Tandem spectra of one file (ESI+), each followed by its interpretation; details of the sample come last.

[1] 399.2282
168.102	100	C9H14NO2+
293.186	39	C16H25N2O3+
107.049	28	C7H7O+
108.081	16	C7H10N+
275.175	15	C16H23N2O2+
150.092	14	C9H12NO+
274.143	13	C16H20NO3+
169.105	9
294.190	7
276.180	4
275.148	4
399.229	3	C23H31N2O4+ precursor
126.092	3
149.060	3
166.087	3
83.086	3
214.123	3
107.086	2
108.053	2
123.081	2
99.044	2
211.233	2
149.096	2
158.118	2
162.889	2
252.890	2
96.980	2
172.963	2
Annotation: Likely formula C23H30N2O4 ([M+H]+, ion C23H31N2O4+). Confidence 0.84. tR 231 s.

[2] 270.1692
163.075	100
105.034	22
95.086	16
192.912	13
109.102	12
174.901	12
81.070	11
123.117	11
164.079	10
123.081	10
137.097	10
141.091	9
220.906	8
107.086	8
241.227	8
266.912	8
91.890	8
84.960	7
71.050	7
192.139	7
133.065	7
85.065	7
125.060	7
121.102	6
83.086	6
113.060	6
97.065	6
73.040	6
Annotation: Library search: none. Formula: undetermined. By mass alone: 141.091 C8H13O2+, 137.097 C9H13O+, 125.060 C7H9O2+, 123.117 C9H15+, 123.081 C8H11O+, 121.102 C9H13+, 113.060 C6H9O2+, 109.102 C8H13+, 107.086 C8H11+, 97.065 C6H9O+, 95.086 C7H11+, 85.065 C5H9O+, 83.086 C6H11+, 81.070 C6H9+, 71.050 C4H7O+. tR 231 s.

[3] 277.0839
171.138	100
93.070	42	C7H9+
157.050	40	C7H9O4+
260.128	34
107.086	28	C8H11+
67.055	27	C5H7+
140.071	27
135.117	23	C10H15+
95.086	20	C7H11+
121.102	19	C9H13+
81.070	19	C6H9+
71.086	18	C5H11+
109.101	17	C8H13+
163.112	14	C11H15O+
259.206	14
115.076	13	C6H11O2+
151.112	13	C10H15O+
79.054	13	C6H7+
91.054	13	C7H7+
145.101	13	C11H13+
99.081	13	C6H11O+
147.117	12	C11H15+
97.065	12	C6H9O+
57.070	12	C4H9+
172.142	11
55.055	11	C4H7+
105.070	10	C8H9+
149.133	10	C11H17+
Annotation: Likely formula C13H18O4 ([M+K]+, ion C13H18KO4+). Class: Benzene and substituted derivatives. This ion alone may not settle the call. Confidence 0.80. tR 232 s.

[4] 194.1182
194.118	100	C11H16NO2+ precursor
135.044	55	C8H7O2+
109.959	36
89.060	29
135.117	18	C10H15+
58.066	16	C3H8N+
153.949	12
113.964	11
170.973	9
130.017	9
81.070	8	C6H9+
108.961	7
172.978	7
171.959	7
126.972	6
107.086	6	C8H11+
149.962	6
133.086	6
136.048	5
131.951	5
121.101	5	C9H13+
125.965	5
137.097	4	C9H13O+
131.975	4
135.081	4	C9H11O+
119.086	4	C9H11+
73.029	4	C3H5O2+
91.890	4
Annotation: Ion formula probably C11H16NO2+. Confidence 0.52. tR 234 s.
Ranked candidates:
25% (4-carboxyphenyl)methyl-trimethylazanium, C[N+](C)(C)Cc1ccc(C(=O)O)cc1 as [M]+
8% 1,3-Benzodioxolylbutanamine, CCC(N)Cc1ccc2c(c1)OCO2 as [M+H]+
67% none of these

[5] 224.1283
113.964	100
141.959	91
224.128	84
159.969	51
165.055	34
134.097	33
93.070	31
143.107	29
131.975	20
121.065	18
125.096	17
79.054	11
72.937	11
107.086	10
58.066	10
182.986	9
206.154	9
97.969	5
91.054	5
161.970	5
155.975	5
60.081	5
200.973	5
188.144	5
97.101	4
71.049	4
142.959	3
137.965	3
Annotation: Ion formula C12H18NO3+; adduct and structure open. This scan alone may not settle the call. Much of the strong signal is not assigned to this ion. tR 235 s.

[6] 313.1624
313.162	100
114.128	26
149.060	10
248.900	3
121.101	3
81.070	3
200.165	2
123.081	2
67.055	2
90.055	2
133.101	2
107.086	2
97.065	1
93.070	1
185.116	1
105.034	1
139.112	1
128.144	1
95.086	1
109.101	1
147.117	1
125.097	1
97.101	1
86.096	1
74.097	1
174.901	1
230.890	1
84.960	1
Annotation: Ion formula C14H26NaO6+; adduct and structure open. This ion alone may not settle the call. tR 235 s.

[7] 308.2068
173.081	100
163.133	66	C8H19O3+
89.060	37	C4H9O2+
145.123	26	C8H17O2+
155.070	23	C8H11O3+
107.070	19	C4H11O3+
111.044	17	C6H7O2+
217.107	12
101.060	8	C5H9O2+
174.085	8
101.096	7	C6H13O+
255.159	7	C14H23O4+
164.136	6
273.170	5	C14H25O5+
55.055	5	C4H7+
157.086	5	C8H13O3+
129.055	5	C6H9O3+
57.070	5	C4H9+
291.180	4	C14H27O6+
83.049	3
83.086	3
182.118	2
156.074	2
146.126	2
263.092	2
291.086	2
123.081	2
256.163	2
Annotation: Ion formula C14H30NO6+; adduct and structure open. Confidence 1.00. tR 235 s.

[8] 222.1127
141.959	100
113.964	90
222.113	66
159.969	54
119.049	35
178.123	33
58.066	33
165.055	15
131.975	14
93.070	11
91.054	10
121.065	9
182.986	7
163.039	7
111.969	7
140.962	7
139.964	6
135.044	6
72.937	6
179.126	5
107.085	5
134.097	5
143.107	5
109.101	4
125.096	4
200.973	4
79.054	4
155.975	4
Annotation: Ion formula probably C12H16NO3+. Much of the strong signal is not assigned to this ion. tR 236 s.

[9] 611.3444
168.102	100	C9H14NO2+
293.186	50	C16H25N2O3+
150.092	41	C9H12NO+
180.102	30	C10H14NO2+
108.081	19	C7H10N+
275.176	17	C16H23N2O2+
169.105	10
294.190	8
126.092	7	C7H12NO+
194.082	5	C10H12NO3+
233.164	4
276.179	3
83.086	3
151.095	3
319.165	2
181.105	2
496.728	1
303.170	1
96.892	1
142.939	1
538.529	1
139.938	1
175.004	1
91.889	1
132.100	1
55.055	1
Annotation: Ion formula probably C33H47N4O7+. Class: Tetrapyrroles and derivatives. Confidence 0.85. tR 236 s.

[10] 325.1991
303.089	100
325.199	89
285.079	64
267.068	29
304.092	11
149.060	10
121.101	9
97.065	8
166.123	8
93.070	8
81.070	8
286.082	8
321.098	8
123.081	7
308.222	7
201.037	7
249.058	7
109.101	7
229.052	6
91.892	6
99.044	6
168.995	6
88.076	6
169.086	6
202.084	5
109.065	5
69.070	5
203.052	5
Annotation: Ion formula probably C16H30NaO5+. This ion alone may not settle the call. Much of the strong signal is not assigned to this ion. tR 236 s.

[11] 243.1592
243.159	100	C13H23O4+ precursor
161.133	91	C12H17+
179.143	43	C12H19O+
95.086	32	C7H11+
189.128	28	C13H17O+
81.070	25	C6H9+
119.086	23	C9H11+
133.102	21	C10H13+
225.149	18	C13H21O3+
123.081	17	C8H11O+
226.180	17
207.138	16	C13H19O2+
137.133	15	C10H17+
162.136	15
135.117	14	C10H15+
171.117	13	C13H15+
107.086	12	C8H11+
93.070	12	C7H9+
121.101	12	C9H13+
105.070	12	C8H9+
109.065	10	C7H9O+
83.086	10	C6H11+
147.117	10	C11H15+
97.065	9	C6H9O+
67.055	8	C5H7+
91.054	8	C7H7+
69.070	7	C5H9+
79.054	6	C6H7+
Annotation: Tentatively the lipid FA 13:2;O2 (C13H22O4, [M+H]+). Confidence 0.50. tR 240 s.

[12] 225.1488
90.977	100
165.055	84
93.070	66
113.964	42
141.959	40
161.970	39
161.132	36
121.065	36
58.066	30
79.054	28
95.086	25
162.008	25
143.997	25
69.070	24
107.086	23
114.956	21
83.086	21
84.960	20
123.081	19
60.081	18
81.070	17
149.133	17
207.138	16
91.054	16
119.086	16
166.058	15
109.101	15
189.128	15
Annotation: Likely formula C13H20O3 ([M+H]+, ion C13H21O3+). tR 240 s.

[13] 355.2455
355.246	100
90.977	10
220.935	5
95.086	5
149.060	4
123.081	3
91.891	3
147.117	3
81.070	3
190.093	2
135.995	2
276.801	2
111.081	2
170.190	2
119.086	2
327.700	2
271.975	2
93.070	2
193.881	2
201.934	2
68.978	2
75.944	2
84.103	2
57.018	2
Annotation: Ion formula C18H36NaO5+; adduct and structure open. This ion alone may not settle the call. tR 241 s.

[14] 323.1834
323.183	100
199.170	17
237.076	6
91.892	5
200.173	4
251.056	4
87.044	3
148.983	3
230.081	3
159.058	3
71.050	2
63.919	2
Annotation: Ion formula C16H28NaO5+; adduct and structure open. This ion alone may not settle the call. tR 243 s.

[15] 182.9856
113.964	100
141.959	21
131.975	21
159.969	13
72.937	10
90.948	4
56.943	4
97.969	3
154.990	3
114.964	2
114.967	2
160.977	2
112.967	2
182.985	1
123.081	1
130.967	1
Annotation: Likely inorganic or metal-containing ion. Confidence 0.80. tR 243 s.

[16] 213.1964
213.196	100	C12H25N2O+ precursor
73.040	61	C2H5N2O+
170.191	56	C11H24N+
83.086	22	C6H11+
95.086	22	C7H11+
69.070	21	C5H9+
97.101	20	C7H13+
88.076	20	C4H10NO+
81.070	20	C6H9+
121.101	14	C9H13+
55.055	12	C4H7+
67.055	12	C5H7+
97.065	12	C6H9O+
123.081	11
195.138	11
109.065	11	C7H9O+
137.096	10
107.086	10	C8H11+
177.128	10
190.988	10
135.081	9
61.040	9
153.091	9
131.930	8
161.132	8
93.070	8	C7H9+
111.081	8	C7H11O+
109.101	8	C8H13+
Annotation: Likely formula C12H24N2O ([M+H]+, ion C12H25N2O+). Confidence 0.75. tR 243 s.
Ranked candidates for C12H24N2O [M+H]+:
20% C=CCCCCCCCCCNC(N)=O (in silico)
80% none of these

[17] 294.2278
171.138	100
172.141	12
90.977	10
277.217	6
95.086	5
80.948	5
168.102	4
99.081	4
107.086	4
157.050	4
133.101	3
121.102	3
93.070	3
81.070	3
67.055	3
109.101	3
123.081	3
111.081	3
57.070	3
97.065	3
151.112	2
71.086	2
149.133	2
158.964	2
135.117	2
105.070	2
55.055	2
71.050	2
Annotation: Likely formula C14H28O5 ([M+NH4]+, ion C14H32NO5+). Much of the strong signal is not assigned to this ion. tR 244 s.

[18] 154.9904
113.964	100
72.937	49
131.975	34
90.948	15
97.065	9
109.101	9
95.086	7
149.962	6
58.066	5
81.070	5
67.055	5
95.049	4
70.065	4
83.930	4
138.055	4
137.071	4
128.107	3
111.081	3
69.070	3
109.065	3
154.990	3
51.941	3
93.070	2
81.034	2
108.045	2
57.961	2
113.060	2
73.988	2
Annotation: Likely inorganic or metal-containing ion. Confidence 0.80. tR 244 s.

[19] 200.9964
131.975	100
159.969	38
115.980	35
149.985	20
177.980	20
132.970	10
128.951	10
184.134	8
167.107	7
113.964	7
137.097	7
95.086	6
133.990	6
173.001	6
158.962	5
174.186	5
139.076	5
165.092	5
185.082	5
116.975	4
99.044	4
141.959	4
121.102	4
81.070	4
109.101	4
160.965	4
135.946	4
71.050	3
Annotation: Likely inorganic or metal-containing ion. Confidence 0.80. tR 245 s.

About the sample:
Sample origin: Homo sapiens
Mass spectrometer: Q Exactive
Study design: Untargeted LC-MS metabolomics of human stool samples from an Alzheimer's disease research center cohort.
Material: stool
Project: U19 Stanford ADRC Samples
